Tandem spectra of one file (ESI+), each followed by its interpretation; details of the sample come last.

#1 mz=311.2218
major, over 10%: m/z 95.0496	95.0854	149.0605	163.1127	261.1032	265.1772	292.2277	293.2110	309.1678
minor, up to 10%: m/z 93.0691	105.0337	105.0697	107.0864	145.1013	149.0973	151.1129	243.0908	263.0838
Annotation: Best ion formula, uncertain: C18H31O4+. Much of the strong signal is not assigned to this ion. Observed at 4.0 min.

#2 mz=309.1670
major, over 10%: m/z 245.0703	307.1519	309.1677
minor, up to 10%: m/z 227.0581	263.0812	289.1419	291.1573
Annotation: Ion C15H26NaO5+, likely [M+Na]+ of C15H26O5; structure open. Observed at 3.5 min.

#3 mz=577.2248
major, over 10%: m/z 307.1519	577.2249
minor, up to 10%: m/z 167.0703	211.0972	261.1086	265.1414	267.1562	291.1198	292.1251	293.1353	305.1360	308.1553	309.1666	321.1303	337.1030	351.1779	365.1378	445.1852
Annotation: Candidate ion formulas, none certain: C27H38NaO12+ (score 0.10, explains 100%). Precursor loses C5H8O4 to 445.1852. Observed at 3.5 min.

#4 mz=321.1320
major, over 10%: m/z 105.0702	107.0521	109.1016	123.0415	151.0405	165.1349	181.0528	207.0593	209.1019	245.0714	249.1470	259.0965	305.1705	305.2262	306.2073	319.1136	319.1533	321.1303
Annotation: Unassigned. Observed at 4.1 min.

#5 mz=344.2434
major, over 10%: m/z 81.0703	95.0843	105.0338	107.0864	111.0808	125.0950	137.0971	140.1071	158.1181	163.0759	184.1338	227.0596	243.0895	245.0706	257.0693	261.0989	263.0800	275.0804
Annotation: Best ion formula, uncertain: C18H34NO5+. Confidence 0.54. Observed at 3.8 min.
Peaks: 184.1338 = C10H18NO2+ (C8H16O3 lost); 163.0759 = C10H11O2+ (C8H23NO3 lost); 158.1181 = C8H16NO2+ (C10H18O3 lost); 140.1071 = C8H14NO+; 137.0971 = C9H13O+; 125.0950 = C8H13O+; 111.0808 = C7H11O+; 107.0864 = C8H11+; 105.0338 = C7H5O+; 95.0843 = C7H11+; 81.0703 = C6H9+

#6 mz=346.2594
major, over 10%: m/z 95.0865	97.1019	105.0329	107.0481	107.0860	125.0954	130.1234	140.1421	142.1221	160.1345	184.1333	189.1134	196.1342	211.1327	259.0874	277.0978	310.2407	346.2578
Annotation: Best ion formula, uncertain: C18H36NO5+. Confidence 0.55. Observed at 3.9 min.
Peaks: 346.2578 = precursor; 310.2407 = C18H32NO3+ (2 H2O lost); 189.1134 = C9H17O4+ (C9H19NO lost); 184.1333 = C10H18NO2+ (C8H18O3 lost); 160.1345 = C8H18NO2+ (C10H18O3 lost); 142.1221 = C8H16NO+; 140.1421 = C9H18N+; 130.1234 = C7H16NO+; 125.0954 = C8H13O+; 107.0860 = C8H11+; 107.0481 = C7H7O+; 105.0329 = C7H5O+; 97.1019 = C7H13+; 95.0865 = C7H11+

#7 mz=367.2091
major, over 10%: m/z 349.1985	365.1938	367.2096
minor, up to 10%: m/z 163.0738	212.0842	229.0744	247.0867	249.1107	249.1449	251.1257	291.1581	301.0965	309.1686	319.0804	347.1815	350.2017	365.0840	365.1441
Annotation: Best ion formula, uncertain: C18H32NaO6+. A better scan would help confirm this. Observed at 3.7 min.

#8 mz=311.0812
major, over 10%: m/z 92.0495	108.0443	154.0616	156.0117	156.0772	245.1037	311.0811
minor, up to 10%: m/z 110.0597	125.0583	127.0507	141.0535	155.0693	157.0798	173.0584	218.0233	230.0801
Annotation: [M+H]+ of C12H14N4O4S, probably Sulfadimethoxine, COc1cc(NS(=O)(=O)c2ccc(N)cc2)nc(OC)n1. Likely class: Benzene and substituted derivatives. Confidence 0.79. Observed at 3.8 min.
Peaks: 311.0811 = precursor; 245.1037 = C12H13N4O2+ (H2O2S lost); 218.0233 = C6H8N3O4S+ from *S(=O)(=O)Nc1cc(OC)nc(OC)n1; 156.0772 = C6H10N3O2+ from *Nc1cc(OC)nc(OC)n1; 156.0117 = C6H6NO2S+ from *S(=O)(=O)c1ccc(N)cc1; 154.0616 = C6H8N3O2+ from *Nc1cc(OC)nc(OC)n1; 108.0443 = C6H6NO+; 92.0495 = C6H6N+ from *c1ccc(N)cc1
Possible structures for C12H14N4O4S [M+H]+ (probability): 79% Sulfadimethoxine, COc1cc(NS(=O)(=O)c2ccc(N)cc2)nc(OC)n1; 9% sulphamoprine, COc1cc(OC)nc(NS(=O)(=O)c2ccc(N)cc2)n1; 5% Sulfadoxine, COc1ncnc(NS(=O)(=O)c2ccc(N)cc2)c1OC; 7% other

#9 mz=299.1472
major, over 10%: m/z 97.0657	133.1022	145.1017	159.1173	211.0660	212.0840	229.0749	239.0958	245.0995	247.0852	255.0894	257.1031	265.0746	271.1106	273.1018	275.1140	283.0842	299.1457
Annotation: Unknown. Observed at 3.8 min.

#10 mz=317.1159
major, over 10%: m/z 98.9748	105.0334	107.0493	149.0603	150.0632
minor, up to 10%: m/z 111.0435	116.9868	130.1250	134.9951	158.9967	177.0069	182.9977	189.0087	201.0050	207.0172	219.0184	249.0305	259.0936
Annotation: Ion C15H22ClO5+, likely [M+H]+ of C15H21ClO5; structure open. Confidence 0.83. Observed at 4.1 min.
Peaks: 149.0603 = C9H9O2+ (C6H13ClO3 lost); 107.0493 = C7H7O+; 105.0334 = C7H5O+
Possible structures for C15H21ClO5 [M+H]+ (probability): 13% 2-[2-[2-(2-chloroethoxy)ethoxy]ethoxy]ethyl benzoate, O=C(OCCOCCOCCOCCCl)c1ccccc1 (in silico); 87% other

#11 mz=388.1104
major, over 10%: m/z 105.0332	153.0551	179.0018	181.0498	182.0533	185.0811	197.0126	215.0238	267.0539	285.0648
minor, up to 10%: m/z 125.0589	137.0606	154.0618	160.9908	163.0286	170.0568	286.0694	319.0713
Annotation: Candidate ion formulas, none certain: C19H16F2N3O4+ (score 0.08, explains 100%). Observed at 3.7 min.

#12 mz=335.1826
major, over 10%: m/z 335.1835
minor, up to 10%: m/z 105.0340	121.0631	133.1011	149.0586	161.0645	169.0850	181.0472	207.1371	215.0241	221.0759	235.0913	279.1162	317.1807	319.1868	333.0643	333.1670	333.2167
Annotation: Best ion formula, uncertain: C17H28NaO5+. This ion alone may not settle the call. Observed at 3.9 min.

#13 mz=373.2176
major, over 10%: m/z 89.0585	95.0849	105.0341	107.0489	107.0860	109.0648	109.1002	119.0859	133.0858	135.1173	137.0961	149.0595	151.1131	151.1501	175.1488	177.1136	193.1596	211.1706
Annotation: By mass alone: 151.1501 C11H19+, 89.0585 C4H9O2+. Commonly read as 89.0585 (polyethylene glycol unit), though other structures fit. Observed at 3.6 min.

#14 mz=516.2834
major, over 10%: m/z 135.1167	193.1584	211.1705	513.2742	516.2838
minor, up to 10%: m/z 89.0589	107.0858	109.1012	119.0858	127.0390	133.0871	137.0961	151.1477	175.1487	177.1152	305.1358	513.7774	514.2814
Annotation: By mass alone: 89.0589 C4H9O2+. Commonly read as 89.0589 (polyethylene glycol unit), though other structures fit. Observed at 3.9 min.

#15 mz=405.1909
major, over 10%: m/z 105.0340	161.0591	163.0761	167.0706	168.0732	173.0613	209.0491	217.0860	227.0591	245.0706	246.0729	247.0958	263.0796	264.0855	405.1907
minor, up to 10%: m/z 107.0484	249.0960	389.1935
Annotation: The ion is C22H29O7+. A better scan would help confirm this. Observed at 3.5 min.

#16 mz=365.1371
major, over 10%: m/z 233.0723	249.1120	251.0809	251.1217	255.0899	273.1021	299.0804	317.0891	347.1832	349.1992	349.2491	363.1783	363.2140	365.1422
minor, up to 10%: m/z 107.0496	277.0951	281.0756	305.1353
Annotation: The ion is C20H22NaO5+. This ion alone may not settle the call. Observed at 3.9 min.

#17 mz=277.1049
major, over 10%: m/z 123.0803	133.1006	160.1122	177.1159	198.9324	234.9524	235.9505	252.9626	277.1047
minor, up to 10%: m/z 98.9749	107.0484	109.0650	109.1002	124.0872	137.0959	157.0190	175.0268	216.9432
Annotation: Reads as inorganic or metal-containing ion. A better scan would help confirm this. Confidence 0.77. Observed at 3.9 min.

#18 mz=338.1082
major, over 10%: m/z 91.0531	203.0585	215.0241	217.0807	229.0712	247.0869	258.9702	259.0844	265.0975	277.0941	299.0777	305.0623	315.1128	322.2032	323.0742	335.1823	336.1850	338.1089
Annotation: No confident match or formula. Observed at 4.0 min.

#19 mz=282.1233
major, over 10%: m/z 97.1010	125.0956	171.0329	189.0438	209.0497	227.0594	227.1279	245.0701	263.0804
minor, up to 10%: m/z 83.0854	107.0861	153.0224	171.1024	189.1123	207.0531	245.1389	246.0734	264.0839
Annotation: Candidate ion formulas, none certain: C16H16N3O2+ (score 0.15, explains 43%). By mass alone: 97.1010 C7H13+, 83.0854 C6H11+. Observed at 3.4 min.

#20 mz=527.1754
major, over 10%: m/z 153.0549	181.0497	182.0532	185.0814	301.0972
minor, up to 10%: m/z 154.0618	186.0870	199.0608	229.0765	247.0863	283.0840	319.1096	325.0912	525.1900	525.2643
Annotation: [M+H]+ of C24H30O13; a weak lead is COc1cc(C(=O)OCC2OC(Oc3cc(OC)c(OC)c(OC)c3)C(O)C(O)C2O)cc(OC)c1O or something close to it. Likely class: Tannins. Confidence 0.52. Observed at 3.7 min.
Peaks: 325.0912 = C15H17O8+; 199.0608 = C9H11O5+; 185.0814 = C9H13O4+; 181.0497 = C9H9O4+; 153.0549 = C8H9O3+
Possible structures for C24H30O13 [M+H]+ (probability): 12% COc1cc(C(=O)OCC2OC(Oc3cc(OC)c(OC)c(OC)c3)C(O)C(O)C2O)cc(OC)c1O; 4% COc1cc(OC)c(OC2OC(COC(=O)c3cc(OC)c(O)c(OC)c3)C(O)C(O)C2O)c(OC)c1 (in silico); 84% other

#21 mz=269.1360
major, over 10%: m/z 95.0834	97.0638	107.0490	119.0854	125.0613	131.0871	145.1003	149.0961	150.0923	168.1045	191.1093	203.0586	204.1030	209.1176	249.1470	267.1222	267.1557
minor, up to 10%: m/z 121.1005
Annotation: The ion is C12H22NaO5+. This ion alone may not settle the call. Much of the strong signal is not assigned to this ion. Observed at 3.6 min.

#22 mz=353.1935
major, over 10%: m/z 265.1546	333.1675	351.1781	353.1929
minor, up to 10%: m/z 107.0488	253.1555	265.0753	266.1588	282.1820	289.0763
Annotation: Candidate ion formulas, none certain: C14H29N2O8+ (score 0.33, explains 84%). Observed at 3.6 min.

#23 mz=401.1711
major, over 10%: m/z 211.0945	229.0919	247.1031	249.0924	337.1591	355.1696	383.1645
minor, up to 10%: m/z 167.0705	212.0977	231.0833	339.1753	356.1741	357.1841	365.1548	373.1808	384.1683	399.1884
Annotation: Candidate ion formulas, none certain: C16H30N2NaO6S+ (score 0.24, explains 94%). Observed at 3.5 min.

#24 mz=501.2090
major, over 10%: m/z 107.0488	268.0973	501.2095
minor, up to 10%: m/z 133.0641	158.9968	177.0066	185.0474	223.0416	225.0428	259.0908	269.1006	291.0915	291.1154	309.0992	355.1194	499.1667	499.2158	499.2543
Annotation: Ion C25H34NaO9+, likely [M+Na]+ of C25H34O9; structure open. Confidence 0.86. Observed at 3.6 min.
Peaks: 501.2095 = precursor; 355.1194 = C18H20NaO6+ (C7H14O3 lost); 309.0992 = C15H17O7+ (C10H17NaO2 lost)
Possible structures for C25H34O9 [M+Na]+ (probability): 51% OCC1OC(OC(CCc2ccc(O)cc2)CC(O)CCc2ccc(O)cc2)C(O)C(O)C1O; 49% other

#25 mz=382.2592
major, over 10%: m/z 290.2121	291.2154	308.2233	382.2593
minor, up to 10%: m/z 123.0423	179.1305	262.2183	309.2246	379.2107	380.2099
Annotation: Ion C21H36NO5+, likely [M+H]+ of C21H35NO5; structure open. Confidence 0.86. Observed at 4.1 min.
Peaks: 382.2593 = precursor; 308.2233 = C18H30NO3+ (C3H6O2 lost); 290.2121 = C18H28NO2+ (C3H8O3 lost); 262.2183 = C17H28NO+ (C4H8O4 lost)

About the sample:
Organism: Homo sapiens
Acquired on: impact
Preparation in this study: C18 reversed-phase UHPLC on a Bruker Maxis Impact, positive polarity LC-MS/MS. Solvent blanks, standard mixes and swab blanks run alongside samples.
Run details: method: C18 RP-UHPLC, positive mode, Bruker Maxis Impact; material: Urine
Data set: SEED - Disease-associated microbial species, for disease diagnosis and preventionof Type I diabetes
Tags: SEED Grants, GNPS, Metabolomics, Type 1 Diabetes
